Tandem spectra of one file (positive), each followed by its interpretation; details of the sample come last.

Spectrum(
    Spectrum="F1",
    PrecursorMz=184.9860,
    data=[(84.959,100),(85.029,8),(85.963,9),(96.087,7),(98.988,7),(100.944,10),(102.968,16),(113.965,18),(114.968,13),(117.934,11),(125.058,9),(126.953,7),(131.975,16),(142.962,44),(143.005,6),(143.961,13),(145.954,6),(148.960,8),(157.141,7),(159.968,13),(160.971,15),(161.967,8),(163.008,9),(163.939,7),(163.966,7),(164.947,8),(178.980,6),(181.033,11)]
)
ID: Likely inorganic or metal-containing ion. It comes off at 1.0 min.

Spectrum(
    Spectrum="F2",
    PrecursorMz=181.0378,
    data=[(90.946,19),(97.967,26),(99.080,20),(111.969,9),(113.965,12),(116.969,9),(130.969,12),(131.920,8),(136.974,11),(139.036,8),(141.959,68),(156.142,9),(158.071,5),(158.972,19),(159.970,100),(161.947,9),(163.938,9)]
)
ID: Likely inorganic or metal-containing ion. It comes off at 0.9 min.

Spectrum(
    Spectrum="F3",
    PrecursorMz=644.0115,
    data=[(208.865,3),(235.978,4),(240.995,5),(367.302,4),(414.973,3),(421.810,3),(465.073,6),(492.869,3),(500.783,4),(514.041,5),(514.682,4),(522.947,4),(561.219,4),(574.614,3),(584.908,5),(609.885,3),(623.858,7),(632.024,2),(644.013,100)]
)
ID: Likely inorganic or metal-containing ion. It comes off at 0.8 min.

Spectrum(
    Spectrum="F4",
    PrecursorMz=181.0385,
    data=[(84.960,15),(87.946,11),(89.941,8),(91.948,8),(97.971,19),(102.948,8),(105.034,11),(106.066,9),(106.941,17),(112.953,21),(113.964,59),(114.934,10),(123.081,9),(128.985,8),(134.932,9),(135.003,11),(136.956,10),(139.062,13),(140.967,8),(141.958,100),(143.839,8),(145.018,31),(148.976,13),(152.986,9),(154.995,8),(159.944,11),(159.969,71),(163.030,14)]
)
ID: Likely inorganic or metal-containing ion. It comes off at 1.0 min.

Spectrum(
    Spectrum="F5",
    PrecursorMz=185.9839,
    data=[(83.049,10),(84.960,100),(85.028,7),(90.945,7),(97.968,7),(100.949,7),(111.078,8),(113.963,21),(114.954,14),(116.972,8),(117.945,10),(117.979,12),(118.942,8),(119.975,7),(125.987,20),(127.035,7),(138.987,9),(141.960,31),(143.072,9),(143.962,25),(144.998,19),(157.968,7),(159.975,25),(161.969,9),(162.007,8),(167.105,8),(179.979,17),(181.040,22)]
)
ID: Likely inorganic or metal-containing ion. It comes off at 0.8 min.

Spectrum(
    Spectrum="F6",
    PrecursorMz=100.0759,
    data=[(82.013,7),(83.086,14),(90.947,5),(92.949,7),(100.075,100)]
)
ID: The ion is C5H10NO+. It comes off at 0.9 min.

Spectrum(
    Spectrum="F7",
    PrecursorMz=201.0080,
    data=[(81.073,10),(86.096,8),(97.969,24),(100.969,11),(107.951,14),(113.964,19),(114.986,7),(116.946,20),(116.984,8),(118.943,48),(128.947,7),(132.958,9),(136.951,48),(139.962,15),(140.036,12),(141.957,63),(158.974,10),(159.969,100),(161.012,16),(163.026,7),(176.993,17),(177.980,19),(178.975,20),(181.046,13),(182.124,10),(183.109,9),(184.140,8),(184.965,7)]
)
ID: Likely inorganic or metal-containing ion. It comes off at 1.0 min.

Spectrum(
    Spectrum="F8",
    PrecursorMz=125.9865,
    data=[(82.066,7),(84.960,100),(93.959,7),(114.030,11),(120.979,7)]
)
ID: Likely inorganic or metal-containing ion. It comes off at 0.9 min.

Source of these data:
MS platform: maXis 4G
Sample: run type: blank
Title: Nobel twin study blood plasma
